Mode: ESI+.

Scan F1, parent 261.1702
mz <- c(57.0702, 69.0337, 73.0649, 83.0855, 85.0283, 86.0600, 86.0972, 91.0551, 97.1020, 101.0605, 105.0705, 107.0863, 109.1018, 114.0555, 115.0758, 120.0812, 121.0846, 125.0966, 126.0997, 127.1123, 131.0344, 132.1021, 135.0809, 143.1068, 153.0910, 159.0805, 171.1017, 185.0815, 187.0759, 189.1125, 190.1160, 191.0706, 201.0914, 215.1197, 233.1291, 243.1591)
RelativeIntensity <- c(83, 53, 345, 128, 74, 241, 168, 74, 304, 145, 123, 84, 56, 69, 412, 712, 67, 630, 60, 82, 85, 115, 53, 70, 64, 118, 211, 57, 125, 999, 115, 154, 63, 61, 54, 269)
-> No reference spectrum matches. No confident formula. Small ions: 127.1123 C8H15O+, 125.0966 C8H13O+, 120.0812 C8H10N+, 115.0758 C6H11O2+, 109.1018 C8H13+, 101.0605 C5H9O2+, 97.1020 C7H13+, 86.0972 C5H12N+, 86.0600 C4H8NO+, 85.0283 C4H5O2+, 83.0855 C6H11+, 73.0649 C4H9O+, 69.0337 C4H5O+, 57.0702 C4H9+. tR 6.6 min.

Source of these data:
Source: Fusarium fujikuroi
MS platform: Q Exactive
This injection: medium: low-nitrogen ICI medium (6 mM NH4NO3); treatment: conditioned medium of R. solanacearum ΔrmyA mutant (no ralsolamycin); material: culture extract
Data set: Fusarium
Accession: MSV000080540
